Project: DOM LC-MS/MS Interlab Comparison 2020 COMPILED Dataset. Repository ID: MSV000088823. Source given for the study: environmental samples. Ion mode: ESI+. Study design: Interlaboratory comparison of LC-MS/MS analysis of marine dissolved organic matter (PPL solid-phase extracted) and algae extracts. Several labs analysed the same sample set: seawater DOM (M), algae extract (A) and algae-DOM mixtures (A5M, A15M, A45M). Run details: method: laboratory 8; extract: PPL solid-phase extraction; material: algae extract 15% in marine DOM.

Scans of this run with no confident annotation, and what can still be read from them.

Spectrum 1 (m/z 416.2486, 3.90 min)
[59.0499 / 132 <C3H7O+>; 86.0970 / 22; 87.0446 / 30; 89.0602 / 351 <C4H9O2+>; 117.0549 / 999 <C5H9O3+>; 133.0860 / 239 <C6H13O3+>; 161.0808 / 112 <C7H13O4+>; 177.1121 / 83 <C8H17O4+>; 216.1558 / 52; 399.2221 / 235 <C17H35O10+ (NH3 lost)>; 416.2454 / 102 <C17H38NO10+ (precursor)>]
What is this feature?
[M+NH4]+ of C17H34O10; a weak lead is COC(=O)COCCOCCOCCOCCOCCOCCOCCO or something close to it.
Chance of each structure for C17H34O10 [M+NH4]+: 0.38 COC(=O)COCCOCCOCCOCCOCCOCCOCCO | 0.62 not listed

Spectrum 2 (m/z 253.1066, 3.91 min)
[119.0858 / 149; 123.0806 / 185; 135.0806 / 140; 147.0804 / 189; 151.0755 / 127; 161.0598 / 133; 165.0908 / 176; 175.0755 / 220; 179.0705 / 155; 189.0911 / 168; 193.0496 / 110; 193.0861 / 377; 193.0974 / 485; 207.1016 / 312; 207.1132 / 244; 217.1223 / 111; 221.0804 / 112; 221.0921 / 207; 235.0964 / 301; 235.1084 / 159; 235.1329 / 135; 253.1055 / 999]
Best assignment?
Mass differences fit H2O to 235.0964, CH2O2 to 207.1016, C2H4O2 to 193.0861, CH2O2 + H2O to 189.0911. Low-mass fragments fit 147.0804 C10H11O+, 135.0806 C9H11O+, 123.0806 C8H11O+, 119.0858 C9H11+. No confident formula. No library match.

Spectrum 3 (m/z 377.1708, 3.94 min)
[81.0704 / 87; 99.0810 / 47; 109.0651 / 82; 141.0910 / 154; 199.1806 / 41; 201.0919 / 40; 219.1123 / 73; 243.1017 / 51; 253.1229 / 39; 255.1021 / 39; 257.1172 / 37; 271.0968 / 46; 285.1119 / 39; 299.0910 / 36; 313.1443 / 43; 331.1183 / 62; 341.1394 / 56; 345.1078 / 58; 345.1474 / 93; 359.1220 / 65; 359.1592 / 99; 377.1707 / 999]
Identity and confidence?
Low-mass fragments fit 141.0910 C8H13O2+, 109.0651 C7H9O+, 99.0810 C6H11O+, 81.0704 C6H9+. No confident formula. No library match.

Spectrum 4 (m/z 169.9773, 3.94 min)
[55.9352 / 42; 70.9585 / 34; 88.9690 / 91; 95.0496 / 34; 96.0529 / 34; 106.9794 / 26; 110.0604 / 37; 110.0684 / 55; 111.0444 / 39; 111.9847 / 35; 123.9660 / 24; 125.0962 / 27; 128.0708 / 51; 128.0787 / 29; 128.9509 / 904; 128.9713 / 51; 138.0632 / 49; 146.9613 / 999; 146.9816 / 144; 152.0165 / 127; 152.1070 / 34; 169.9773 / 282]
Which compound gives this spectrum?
Reads as inorganic or metal-containing ion.

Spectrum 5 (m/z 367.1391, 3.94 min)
[173.0964 / 194 <C12H13O+>; 201.0913 / 216 <C13H13O2+>; 215.1069 / 197 <C14H15O2+>; 217.0862 / 174 <C13H13O3+>; 219.8856 / 403; 229.0861 / 287 <C14H13O3+>; 243.1017 / 266 <C15H15O3+>; 257.1161 / 212; 261.1124 / 174 <C15H17O4+>; 271.0966 / 183 <C16H15O4+ (C2H8O4 lost)>; 275.1277 / 176 <C16H19O4+ (C2H4O4 lost)>; 289.1068 / 198 <C16H17O5+ (C2H6O3 lost)>; 303.1198 / 308; 307.1316 / 239; 317.1168 / 323; 321.1340 / 253 <C17H21O6+ (CH2O2 lost)>; 331.1148 / 281; 335.1247 / 999; 349.0908 / 225; 349.1298 / 390 <C18H21O7+ (H2O lost)>; 349.1407 / 514; 350.1230 / 222]
What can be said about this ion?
Ion C18H23O8+, likely [M+H]+ of C18H22O8; structure open. A better scan would help confirm this.

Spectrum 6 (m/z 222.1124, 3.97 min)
[134.0602 / 52 <C8H8NO+ (C4H8O2 lost)>; 146.0599 / 24 <C9H8NO+ (C3H8O2 lost)>; 148.0393 / 301 <C8H6NO2+ (C4H10O lost)>; 148.0757 / 27 <C9H10NO+ (C3H6O2 lost)>; 162.0550 / 135 <C9H8NO2+ (C3H8O lost)>; 162.0918 / 56 <C10H12NO+ (C2H4O2 lost)>; 163.0629 / 24; 176.0705 / 26 <C10H10NO2+ (C2H6O lost)>; 176.1071 / 78 <C11H14NO+ (CH2O2 lost)>; 177.0908 / 31 <C11H13O2+ (CH3NO lost)>; 178.0864 / 150 <C10H12NO2+ (C2H4O lost)>; 190.0502 / 46; 190.0860 / 50 <C11H12NO2+ (CH4O lost)>; 194.0812 / 53 <C10H12NO3+ (C2H4 lost)>; 194.1176 / 72 <C11H16NO2+ (CO lost)>; 204.0655 / 68; 204.1019 / 150 <C12H14NO2+ (H2O lost)>; 205.0865 / 46 <C12H13O3+ (NH3 lost)>; 208.0605 / 69; 208.0969 / 35 <C11H14NO3+ (CH2 lost)>; 216.0341 / 187; 222.1125 / 999 <C12H16NO3+ (precursor)>]
Annotation?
Ion C12H16NO3+, likely [M+H]+ of C12H15NO3; structure open.

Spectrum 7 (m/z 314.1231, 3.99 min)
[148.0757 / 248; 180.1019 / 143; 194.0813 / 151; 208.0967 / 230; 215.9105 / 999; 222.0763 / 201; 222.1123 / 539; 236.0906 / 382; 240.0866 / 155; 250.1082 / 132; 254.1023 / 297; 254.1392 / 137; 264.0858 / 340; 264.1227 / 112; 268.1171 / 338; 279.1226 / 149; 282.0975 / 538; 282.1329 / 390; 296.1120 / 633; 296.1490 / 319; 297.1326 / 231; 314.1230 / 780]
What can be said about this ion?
Ion C14H20NO7+, likely [M+H]+ of C14H19NO7; structure open.

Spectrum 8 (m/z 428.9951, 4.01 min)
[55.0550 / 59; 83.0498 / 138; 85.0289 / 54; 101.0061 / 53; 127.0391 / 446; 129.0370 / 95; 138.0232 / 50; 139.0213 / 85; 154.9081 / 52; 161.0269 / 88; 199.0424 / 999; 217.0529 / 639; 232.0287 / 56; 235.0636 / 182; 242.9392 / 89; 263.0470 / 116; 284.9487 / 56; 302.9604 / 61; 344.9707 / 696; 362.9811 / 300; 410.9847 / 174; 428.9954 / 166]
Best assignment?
Mass differences fit H2O to 410.9847. Low-mass fragments fit 127.0391 C6H7O3+, 85.0289 C4H5O2+, 83.0498 C5H7O+. No confident formula. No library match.

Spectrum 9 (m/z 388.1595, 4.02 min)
[219.1020 / 209 <C13H15O3+>; 220.9324 / 223; 220.9470 / 724; 220.9604 / 186; 220.9703 / 206; 220.9799 / 202 <C5H3NO9+•>; 228.0866 / 238 <C10H14NO5+>; 236.1652 / 240 <C14H22NO2+>; 275.0914 / 197 <C15H15O5+>; 279.0873 / 186 <C14H15O6+>; 289.1068 / 237 <C16H17O5+ (CH9NO4 lost)>; 293.1020 / 345 <C15H17O6+ (C2H9NO3 lost)>; 307.1174 / 439 <C16H19O6+ (CH7NO3 lost)>; 325.1288 / 286 <C16H21O7+ (CH5NO2 lost)>; 335.1116 / 496; 335.1487 / 249; 339.1083 / 258 <C16H19O8+ (CH7NO lost)>; 347.1107 / 211; 353.1234 / 999 <C17H21O8+ (H2O + NH3 lost)>; 353.1599 / 189; 370.1481 / 188; 371.1321 / 765]
Best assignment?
Tentative composition C17H26NO9+. A better scan would help confirm this.

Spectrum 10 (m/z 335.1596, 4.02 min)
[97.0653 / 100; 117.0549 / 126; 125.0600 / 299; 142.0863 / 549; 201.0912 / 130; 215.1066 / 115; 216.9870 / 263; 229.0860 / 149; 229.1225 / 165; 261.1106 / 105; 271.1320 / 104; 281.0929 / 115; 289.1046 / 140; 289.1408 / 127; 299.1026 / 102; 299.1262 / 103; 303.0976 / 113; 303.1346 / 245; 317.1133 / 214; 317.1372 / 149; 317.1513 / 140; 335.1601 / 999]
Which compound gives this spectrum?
Likely calcium adduct ion: CaC11H30NO6Na+.

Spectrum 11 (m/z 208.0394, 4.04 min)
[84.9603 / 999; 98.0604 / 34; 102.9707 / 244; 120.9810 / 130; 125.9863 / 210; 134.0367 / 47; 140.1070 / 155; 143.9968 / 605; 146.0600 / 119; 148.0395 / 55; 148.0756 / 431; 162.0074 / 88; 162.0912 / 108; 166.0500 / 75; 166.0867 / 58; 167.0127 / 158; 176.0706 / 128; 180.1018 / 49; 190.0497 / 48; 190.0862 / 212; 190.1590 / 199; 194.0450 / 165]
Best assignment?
Likely calcium adduct ion: CaC7H10N3O2+.

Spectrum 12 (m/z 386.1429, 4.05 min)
[86.0968 / 59 <C5H12N+>; 111.0444 / 55 <C6H7O2+>; 114.0916 / 999 <C6H12NO+>; 131.1179 / 52 <C6H15N2O+>; 220.9379 / 102; 227.1753 / 517 <C12H23N2O2+>; 244.2020 / 57 <C12H26N3O2+>; 273.1123 / 50; 308.1127 / 81; 323.1121 / 59 <C16H24BrN2+ (CH5NO2 lost)>; 326.1236 / 51 <C15H25BrN3+ (C2H4O2 lost)>; 333.0974 / 53 <C17H22BrN2+ (2 H2O + NH3 lost)>; 336.1064 / 103; 350.1244 / 74 <C17H25BrN3+ (2 H2O lost)>; 351.1079 / 115 <C17H24BrN2O+ (H2O + NH3 lost)>; 351.1441 / 150; 354.1184 / 92 <C16H25BrN3O+ (CH4O lost)>; 354.2385 / 147; 368.1340 / 198 <C17H27BrN3O+ (H2O lost)>; 369.1184 / 131 <C17H26BrN2O2+ (NH3 lost)>; 369.1536 / 74; 386.1438 / 87 <C17H29BrN3O2+ (precursor)>]
Which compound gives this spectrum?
Tentative composition C17H29BrN3O2+.

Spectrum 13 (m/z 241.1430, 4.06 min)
[58.0659 / 999; 81.0705 / 308 <C6H9+>; 95.0860 / 491 <C7H11+>; 107.0859 / 313 <C8H11+>; 113.0965 / 532 <C7H13O+>; 115.0328 / 813; 121.0651 / 311 <C8H9O+>; 123.1170 / 373 <C9H15+>; 135.0807 / 389 <C9H11O+>; 163.0754 / 588 <C10H11O2+ (C3H10O2 lost)>; 167.0703 / 389 <C9H11O3+ (C4H10O lost)>; 177.0911 / 352 <C11H13O2+ (C2H8O2 lost)>; 181.0859 / 830 <C10H13O3+ (C3H8O lost)>; 195.1018 / 593 <C11H15O3+ (C2H6O lost)>; 197.0380 / 569; 205.1224 / 309 <C13H17O2+ (2 H2O lost)>; 209.0810 / 411; 223.0965 / 563; 223.1082 / 429; 223.1331 / 505 <C13H19O3+ (H2O lost)>; 227.0552 / 311; 241.1437 / 555 <C13H21O4+ (precursor)>]
Which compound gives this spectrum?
Tentative composition C13H21O4+.

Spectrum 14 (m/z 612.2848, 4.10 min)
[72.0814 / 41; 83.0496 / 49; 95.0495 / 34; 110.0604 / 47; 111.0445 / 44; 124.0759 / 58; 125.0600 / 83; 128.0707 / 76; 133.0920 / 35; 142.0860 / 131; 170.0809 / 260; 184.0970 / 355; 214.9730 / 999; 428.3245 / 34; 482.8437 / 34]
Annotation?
Tentative composition C26H46NO15+. A better scan would help confirm this. Much of the strong signal is not assigned to this ion.

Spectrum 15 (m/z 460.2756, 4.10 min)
[59.0499 / 148 <C3H7O+>; 87.0446 / 28; 89.0602 / 361 <C4H9O2+ from *CCOCCO>; 117.0549 / 999 <C5H9O3+>; 133.0860 / 257 <C6H13O3+ from *CCOCCOCCO>; 161.0808 / 124 <C7H13O4+>; 177.1122 / 99 <C8H17O4+ from *CCOCCOCCOCCO>; 217.1442 / 81 <C11H21O4+>; 217.1574 / 55; 249.1333 / 36; 425.1425 / 31; 442.1955 / 27; 443.2487 / 169 <C19H39O11+ (NH3 lost)>; 460.2704 / 264]
Best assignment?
[M+NH4]+ of C19H38O11, probably COC(=O)COCCOCCOCCOCCOCCOCCOCCOCCO. Likely class: Carboxylic acids and derivatives.
Chance of each structure for C19H38O11 [M+NH4]+: 0.72 COC(=O)COCCOCCOCCOCCOCCOCCOCCOCCO | 0.05 O=C(O)CCOCCOCCOCCOCCOCCOCCOCCOCCO | 0.23 not listed

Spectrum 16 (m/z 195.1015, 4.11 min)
[79.0549 / 81 <C6H7+>; 89.0603 / 139; 91.0549 / 102 <C7H7+>; 93.0704 / 141 <C7H9+>; 95.0497 / 82 <C6H7O+>; 107.0859 / 226 <C8H11+ (C3H4O3 lost)>; 109.0652 / 79 <C7H9O+ (C4H6O2 lost)>; 109.9591 / 173; 121.0650 / 192 <C8H9O+ (C3H6O2 lost)>; 121.1014 / 90 <C9H13+ (C2H2O3 lost)>; 131.0857 / 149 <C10H11+ (CH2O2 + H2O lost)>; 135.0441 / 134 <C8H7O2+ (C3H8O lost)>; 135.0806 / 497 <C9H11O+ (C2H4O2 lost)>; 137.0598 / 125 <C8H9O2+ (C3H6O lost)>; 138.0663 / 461; 149.0599 / 95 <C9H9O2+ (C2H6O lost)>; 149.0962 / 410 <C10H13O+ (CH2O2 lost)>; 153.0910 / 162 <C9H13O2+ (C2H2O lost)>; 163.0753 / 118 <C10H11O2+ (CH4O lost)>; 167.0702 / 102 <C9H11O3+ (C2H4 lost)>; 177.0910 / 423 <C11H13O2+ (H2O lost)>; 195.1016 / 999 <C11H15O3+ (precursor)>]
Which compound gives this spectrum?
Ion C11H15O3+, likely [M+H]+ of C11H14O3; structure open.

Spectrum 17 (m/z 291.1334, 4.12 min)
[145.1014 / 63 <C11H13+>; 173.0963 / 62 <C12H13O+>; 185.0963 / 79 <C13H13O+>; 203.0704 / 64 <C12H11O3+ (C3H8N2O lost)>; 203.1069 / 107 <C13H15O2+ (C2H4N2O2 lost)>; 213.0911 / 68 <C14H13O2+ (CH6N2O2 lost)>; 217.0862 / 66 <C13H13O3+ (C2H6N2O lost)>; 217.1227 / 67 <C14H17O2+ (CH2N2O2 lost)>; 218.1008 / 219; 227.1066 / 71; 231.0660 / 73 <C13H11O4+ (C2H8N2 lost)>; 231.1017 / 141 <C14H15O3+ (CH4N2O lost)>; 231.1136 / 74 <C13H15N2O2+ (C2H4O2 lost)>; 233.0786 / 72; 245.1172 / 145; 246.1125 / 99 <C14H16NO3+ (CH3NO lost)>; 259.1086 / 79 <C14H15N2O3+ (CH4O lost)>; 273.0884 / 74; 273.1120 / 99; 273.1242 / 62 <C15H17N2O3+ (H2O lost)>; 274.1073 / 101 <C15H16NO4+ (NH3 lost)>; 291.1354 / 999 <C15H19N2O4+ (precursor)>]
What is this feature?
Ion C15H19N2O4+, likely [M+H]+ of C15H18N2O4; structure open.

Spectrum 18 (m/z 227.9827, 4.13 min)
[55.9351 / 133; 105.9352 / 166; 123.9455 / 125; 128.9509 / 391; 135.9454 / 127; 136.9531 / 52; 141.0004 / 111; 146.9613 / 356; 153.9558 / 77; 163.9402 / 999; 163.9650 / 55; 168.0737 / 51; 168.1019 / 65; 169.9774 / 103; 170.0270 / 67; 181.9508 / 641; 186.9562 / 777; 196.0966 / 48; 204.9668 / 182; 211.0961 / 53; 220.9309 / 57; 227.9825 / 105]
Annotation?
Reads as inorganic or metal-containing ion.

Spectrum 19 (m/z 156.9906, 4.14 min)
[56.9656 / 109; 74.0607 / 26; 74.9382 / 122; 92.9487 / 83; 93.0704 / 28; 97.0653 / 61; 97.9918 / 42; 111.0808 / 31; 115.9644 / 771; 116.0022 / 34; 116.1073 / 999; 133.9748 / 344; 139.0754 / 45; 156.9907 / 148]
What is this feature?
Reads as inorganic or metal-containing ion. A better scan would help confirm this.

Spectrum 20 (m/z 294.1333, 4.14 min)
[138.0916 / 79 <C8H12NO+>; 139.0393 / 68 <C7H7O3+>; 150.0914 / 274 <C9H12NO+>; 166.1227 / 64 <C10H16NO+>; 202.1227 / 64 <C13H16NO+ (C2H4O4 lost)>; 216.1017 / 48 <C13H14NO2+ (C2H6O3 lost)>; 220.0958 / 63; 220.9285 / 69; 230.1167 / 71; 234.0758 / 48 <C12H12NO4+ (C3H8O lost)>; 234.1120 / 115; 248.0909 / 63; 248.1272 / 118; 258.1122 / 335 <C15H16NO3+ (2 H2O lost)>; 262.0709 / 56; 262.1073 / 146 <C14H16NO4+ (CH4O lost)>; 262.1433 / 83; 270.9837 / 55; 276.0861 / 70; 276.1230 / 813 <C15H18NO4+ (H2O lost)>; 276.1595 / 52; 294.1333 / 999 <C15H20NO5+ (precursor)>]
Identity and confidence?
Ion C15H20NO5+, likely [M+H]+ of C15H19NO5; structure open.

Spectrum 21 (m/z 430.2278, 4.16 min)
[59.0499 / 176 <C3H7O+>; 87.0447 / 39; 89.0603 / 50 <C4H9O2+>; 103.0394 / 462 <C4H7O3+>; 103.0758 / 69 <C5H11O2+>; 117.0549 / 999 <C5H9O3+ from *CCOCC(=O)OC>; 147.0650 / 52 <C6H11O4+>; 147.1017 / 34; 161.0808 / 125 <C7H13O4+ from *CCOCCOCC(=O)OC>; 191.0916 / 30; 215.2449 / 193; 215.2581 / 56; 235.1176 / 35; 249.1335 / 39; 335.1128 / 33; 363.1071 / 28; 377.1240 / 43; 395.1332 / 77; 395.1693 / 29; 413.1432 / 41; 413.2031 / 70 <C17H33O11+ (NH3 lost)>; 430.2258 / 121 <C17H36NO11+ (precursor)>]
What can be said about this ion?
[M+NH4]+ of C17H32O11, probably COC(=O)COCCOCCOCCOCCOCCOCCOCC(=O)O. Likely class: Carboxylic acids and derivatives.
Chance of each structure for C17H32O11 [M+NH4]+: 0.71 COC(=O)COCCOCCOCCOCCOCCOCCOCC(=O)O | 0.29 not listed

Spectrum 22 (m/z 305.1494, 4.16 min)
[122.0602 / 117 <C7H8NO+>; 136.0757 / 81 <C8H10NO+>; 199.1118 / 64 <C14H15O+>; 217.0862 / 79 <C13H13O3+ (C3H8N2O lost)>; 217.0979 / 76 <C12H13N2O2+ (C4H8O2 lost)>; 220.9397 / 71; 227.1065 / 64 <C15H15O2+ (CH6N2O2 lost)>; 231.1028 / 63 <C14H15O3+ (C2H6N2O lost)>; 231.1121 / 75; 243.1590 / 55; 245.0811 / 69 <C14H13O4+ (C2H8N2 lost)>; 245.1171 / 53 <C15H17O3+ (CH4N2O lost)>; 245.1293 / 248 <C14H17N2O2+ (C2H4O2 lost)>; 259.0951 / 69; 259.1323 / 82; 260.1281 / 67 <C15H18NO3+ (CH3NO lost)>; 273.0888 / 70; 273.1234 / 551 <C15H17N2O3+ (CH4O lost)>; 277.1552 / 135 <C15H21N2O3+ (CO lost)>; 287.1053 / 82; 287.1428 / 72; 305.1507 / 999 <C16H21N2O4+ (precursor)>]
Best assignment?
Ion C16H21N2O4+, likely [M+H]+ of C16H20N2O4; structure open.
